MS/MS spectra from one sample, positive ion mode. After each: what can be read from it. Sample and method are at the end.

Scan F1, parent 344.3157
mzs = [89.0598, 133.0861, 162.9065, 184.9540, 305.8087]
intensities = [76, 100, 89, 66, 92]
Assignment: Ion formula C20H42NO3+; adduct and structure open. tR 7.3 min.

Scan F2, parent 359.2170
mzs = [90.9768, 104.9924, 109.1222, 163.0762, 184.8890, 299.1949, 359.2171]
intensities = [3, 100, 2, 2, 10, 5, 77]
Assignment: Formula candidates: C17H31N2O6+, score 0.34. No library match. tR 8.1 min.

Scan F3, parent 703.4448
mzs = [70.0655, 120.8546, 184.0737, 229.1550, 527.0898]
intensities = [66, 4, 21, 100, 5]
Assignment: Fragments with one fitting formula: 70.0655 C4H8N+. Commonly read as 70.0655 (proline immonium), though other structures fit. Formula candidates: C39H64N2O7P+, score 0.08. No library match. tR 7.4 min.

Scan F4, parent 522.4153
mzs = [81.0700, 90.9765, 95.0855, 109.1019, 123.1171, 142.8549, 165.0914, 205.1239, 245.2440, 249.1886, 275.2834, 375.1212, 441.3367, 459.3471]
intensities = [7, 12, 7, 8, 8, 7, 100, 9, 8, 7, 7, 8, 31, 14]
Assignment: Likely formula C31H52O5 ([M+NH4]+, ion C31H56NO5+). Class: Prenol lipids. Estimated probability 0.90. tR 7.8 min.
Peak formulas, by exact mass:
- 81.0700: C6H9+
- 95.0855: C7H11+
- 109.1019: C8H13+
- 123.1171: C9H15+
- 165.0914: C10H13O2+
- 441.3367: C29H45O3+ (C2H11NO2 lost)
- 459.3471: C29H47O4+ (C2H9NO lost)

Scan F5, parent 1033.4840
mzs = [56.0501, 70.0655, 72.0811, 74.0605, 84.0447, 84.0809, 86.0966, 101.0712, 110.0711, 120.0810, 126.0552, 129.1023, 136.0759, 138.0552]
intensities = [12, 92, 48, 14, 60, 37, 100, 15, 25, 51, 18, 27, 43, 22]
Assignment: Fragments with one fitting formula: 120.0810 C8H10N+, 110.0711 C5H8N3+, 101.0712 C4H9N2O+, 86.0966 C5H12N+, 84.0809 C5H10N+, 84.0447 C4H6NO+, 74.0605 C3H8NO+, 72.0811 C4H10N+, 70.0655 C4H8N+, 56.0501 C3H6N+. Commonly read as 120.0810 (phenylalanine immonium), 110.0711 (histidine immonium), 86.0966 (leucine or isoleucine immonium), though other structures fit. No confident formula. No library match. tR 5.4 min.

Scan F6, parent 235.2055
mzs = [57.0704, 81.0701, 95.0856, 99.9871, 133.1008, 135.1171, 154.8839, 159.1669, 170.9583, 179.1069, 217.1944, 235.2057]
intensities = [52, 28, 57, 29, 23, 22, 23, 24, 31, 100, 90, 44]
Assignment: Ion formula C16H27O+; adduct and structure open. Estimated probability 0.99. tR 6.4 min.
Peak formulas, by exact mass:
- 57.0704: C4H9+
- 81.0701: C6H9+
- 95.0856: C7H11+
- 133.1008: C10H13+
- 135.1171: C10H15+
- 217.1944: C16H25+ (H2O lost)
- 235.2057: C16H27O+ (precursor)

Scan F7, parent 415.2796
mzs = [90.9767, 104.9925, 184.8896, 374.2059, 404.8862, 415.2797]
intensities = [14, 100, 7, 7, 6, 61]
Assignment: Formula candidates: C23H44O2PS+, score 0.08. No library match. tR 9.1 min.

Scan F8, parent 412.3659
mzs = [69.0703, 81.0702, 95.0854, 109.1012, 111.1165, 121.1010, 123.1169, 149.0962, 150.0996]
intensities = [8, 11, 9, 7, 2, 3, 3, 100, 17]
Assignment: Fragments with one fitting formula: 109.1012 C8H13+, 95.0854 C7H11+, 81.0702 C6H9+, 69.0703 C5H9+. No confident formula. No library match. tR 6.7 min.

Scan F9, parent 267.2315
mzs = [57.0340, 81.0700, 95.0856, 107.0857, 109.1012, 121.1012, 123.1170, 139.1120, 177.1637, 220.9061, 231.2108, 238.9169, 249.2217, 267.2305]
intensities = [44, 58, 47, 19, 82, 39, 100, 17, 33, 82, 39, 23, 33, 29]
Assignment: Ion formula C17H31O2+; adduct and structure open. A better scan would help confirm this. Estimated probability 0.91. tR 6.6 min.
Peak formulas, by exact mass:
- 57.0340: C3H5O+
- 81.0700: C6H9+
- 95.0856: C7H11+
- 107.0857: C8H11+
- 109.1012: C8H13+
- 121.1012: C9H13+
- 123.1170: C9H15+
- 139.1120: C9H15O+
- 177.1637: C13H21+ (C4H10O2 lost)
- 231.2108: C17H27+ (2 H2O lost)
- 249.2217: C17H29O+ (H2O lost)
- 267.2305: C17H31O2+ (precursor)
